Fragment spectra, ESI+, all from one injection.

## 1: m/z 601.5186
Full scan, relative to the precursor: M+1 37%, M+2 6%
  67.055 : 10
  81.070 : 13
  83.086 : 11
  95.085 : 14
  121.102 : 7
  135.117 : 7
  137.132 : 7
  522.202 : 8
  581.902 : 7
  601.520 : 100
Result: Ion formula probably C39H69O4+. RT = 7.1 min CE 22.5.
Peaks:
  m/z 67.055 C5H7+
  m/z 81.070 C6H9+
  m/z 83.086 C6H11+
  m/z 95.085 C7H11+
  m/z 121.102 C9H13+
  m/z 135.117 C10H15+
  m/z 137.132 C10H17+
  m/z 601.520 C39H69O4+ (precursor)

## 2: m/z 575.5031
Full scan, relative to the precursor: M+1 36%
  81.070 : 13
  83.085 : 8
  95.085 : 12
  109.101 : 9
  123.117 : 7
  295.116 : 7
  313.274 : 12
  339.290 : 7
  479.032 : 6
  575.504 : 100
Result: Ion formula probably C37H67O4+. RT = 7.2 min CE 22.5.
Peaks:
  m/z 81.070 C6H9+
  m/z 83.085 C6H11+
  m/z 95.085 C7H11+
  m/z 109.101 C8H13+
  m/z 123.117 C9H15+
  m/z 313.274 C19H37O3+
  m/z 339.290 C21H39O3+
  m/z 575.504 C37H67O4+ (precursor)

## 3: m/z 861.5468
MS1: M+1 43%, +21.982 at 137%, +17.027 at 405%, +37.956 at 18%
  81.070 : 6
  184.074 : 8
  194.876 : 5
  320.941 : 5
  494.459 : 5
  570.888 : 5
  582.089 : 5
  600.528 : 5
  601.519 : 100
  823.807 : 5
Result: Likely formula C45H81O13P ([M+H]+, ion C45H82O13P+). RT = 7.2 min CE 22.5.
Peaks:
  m/z 81.070 C6H9+
  m/z 601.519 C39H69O4+

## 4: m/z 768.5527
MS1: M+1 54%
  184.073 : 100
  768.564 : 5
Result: Likely formula C43H78NO8P ([M+H]+, ion C43H79NO8P+). Likely class: Glycerophospholipids. RT = 7.2 min CE 22.5.
Peaks:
  m/z 184.073 C5H15NO4P+

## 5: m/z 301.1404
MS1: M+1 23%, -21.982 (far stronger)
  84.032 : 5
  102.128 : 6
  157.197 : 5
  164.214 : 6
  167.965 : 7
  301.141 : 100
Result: Composition C16H22NaO4+; not identified further. Another ion of the same compound would help confirm this. RT = 7.2 min CE 22.5.

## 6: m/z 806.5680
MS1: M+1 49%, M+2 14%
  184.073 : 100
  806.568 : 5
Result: Likely formula C46H80NO8P ([M+H]+, ion C46H81NO8P+). Likely class: Glycerophospholipids. RT = 7.2 min CE 22.5.
Peaks:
  m/z 184.073 C5H15NO4P+
  m/z 806.568 C46H81NO8P+ (precursor)

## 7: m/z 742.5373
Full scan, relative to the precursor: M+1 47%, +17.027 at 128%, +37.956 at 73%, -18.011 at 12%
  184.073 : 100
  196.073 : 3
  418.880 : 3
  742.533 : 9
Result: Ion formula probably C41H77NO8P+. Likely class: Glycerophospholipids. RT = 7.2 min CE 22.5.
Peaks:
  m/z 184.073 C5H15NO4P+
  m/z 742.533 C41H77NO8P+ (precursor)

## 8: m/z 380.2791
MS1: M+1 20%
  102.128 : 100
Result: Ion formula probably C22H38NO4+. RT = 7.2 min CE 22.5.
Peaks:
  m/z 102.128 C6H16N+

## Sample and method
Source: Homo sapiens
Acquired on: Thermo Q Exactive Orbitrap
Study design: Monophasic lipid extraction was characterised in HepG2 cancer cells. Cells were treated with a desaturase inhibitor for 24 h and compared with untreated controls to see changes in lipid families.
Sample metadata: treatment: desaturase inhibitor; strain: HepG2; material: HepG2 cells; time: 24 h; method: Reversed phase; Acquity CSH C18 (100 x 2.1mm, 1.7um)
Project: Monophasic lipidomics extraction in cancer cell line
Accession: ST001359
